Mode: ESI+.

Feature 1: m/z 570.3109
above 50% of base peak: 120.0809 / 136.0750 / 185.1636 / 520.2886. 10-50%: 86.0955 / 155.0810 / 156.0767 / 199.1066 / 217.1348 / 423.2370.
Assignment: Formula candidates: C33H45KN3O3+ 0.34. Low-mass fragments fit 120.0809 C8H10N+, 86.0955 C5H12N+. Commonly read as 120.0809 (phenylalanine immonium), 86.0955 (leucine or isoleucine immonium), though other structures fit. Observed at 2.7 min.

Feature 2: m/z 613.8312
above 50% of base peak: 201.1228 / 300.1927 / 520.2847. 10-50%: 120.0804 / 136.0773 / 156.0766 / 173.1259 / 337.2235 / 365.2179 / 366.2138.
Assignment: Low-mass fragments fit 120.0804 C8H10N+. Commonly read as 120.0804 (phenylalanine immonium), though other structures fit. Observed at 2.8 min.

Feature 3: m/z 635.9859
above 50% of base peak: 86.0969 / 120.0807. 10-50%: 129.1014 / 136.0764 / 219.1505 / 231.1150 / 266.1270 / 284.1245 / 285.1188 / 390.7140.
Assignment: Low-mass fragments fit 120.0807 C8H10N+, 86.0969 C5H12N+. Commonly read as 120.0807 (phenylalanine immonium), 86.0969 (leucine or isoleucine immonium), though other structures fit. Observed at 2.8 min.

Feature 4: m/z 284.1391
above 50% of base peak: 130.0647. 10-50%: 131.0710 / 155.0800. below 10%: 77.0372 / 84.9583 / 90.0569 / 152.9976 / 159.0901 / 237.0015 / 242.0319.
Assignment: Tentatively cyclo(L-Trp-L-Pro), O=C1NC(Cc2c[nH]c3ccccc23)C(=O)N2CCCC12 or a related isomer (C16H17N3O2, [M+H]+). Confidence 0.58. Observed at 2.9 min.
Chance of each structure for C16H17N3O2 [M+H]+: cyclo(L-Trp-L-Pro), O=C1NC(Cc2c[nH]c3ccccc23)C(=O)N2CCCC12 (58%); not listed (42%)

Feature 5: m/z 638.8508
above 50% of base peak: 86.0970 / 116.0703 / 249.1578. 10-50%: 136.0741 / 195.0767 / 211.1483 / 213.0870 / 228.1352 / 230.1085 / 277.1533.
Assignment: Low-mass fragments fit 116.0703 C5H10NO2+, 86.0970 C5H12N+. Observed at 2.9 min.

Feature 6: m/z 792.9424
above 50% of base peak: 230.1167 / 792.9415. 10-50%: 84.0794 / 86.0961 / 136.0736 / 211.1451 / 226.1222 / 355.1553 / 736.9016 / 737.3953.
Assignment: Low-mass fragments fit 86.0961 C5H12N+. Commonly read as 86.0961 (leucine or isoleucine immonium), though other structures fit. Observed at 3.0 min.

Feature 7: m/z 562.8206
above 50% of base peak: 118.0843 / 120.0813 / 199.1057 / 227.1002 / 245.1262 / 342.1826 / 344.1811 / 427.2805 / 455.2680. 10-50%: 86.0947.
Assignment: Unassigned. Observed at 3.1 min.

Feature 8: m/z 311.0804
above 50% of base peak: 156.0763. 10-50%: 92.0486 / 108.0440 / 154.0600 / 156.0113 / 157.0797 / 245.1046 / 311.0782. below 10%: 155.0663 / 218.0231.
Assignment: Likely Sulfadimethoxine, COc1cc(NS(=O)(=O)c2ccc(N)cc2)nc(OC)n1 (C12H14N4O4S, [M+H]+). Class: Benzene and substituted derivatives. Confidence 0.77. Observed at 3.4 min.
Chance of each structure for C12H14N4O4S [M+H]+: Sulfadimethoxine, COc1cc(NS(=O)(=O)c2ccc(N)cc2)nc(OC)n1 (77%); sulphamoprine, COc1cc(OC)nc(NS(=O)(=O)c2ccc(N)cc2)n1 (9%); Sulfadoxine, COc1ncnc(NS(=O)(=O)c2ccc(N)cc2)c1OC (5%); not listed (9%)

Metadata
Sample origin: Cutibacterium acnes
Mass spectrometer: maXis
Extract: methanol
Method: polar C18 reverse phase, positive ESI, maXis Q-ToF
Time: 72 h anaerobic incubation
Material: bacterial culture
Strain: Propionibacterium acnes HL110PA1
Medium: fecal culture medium with bile salts
Title: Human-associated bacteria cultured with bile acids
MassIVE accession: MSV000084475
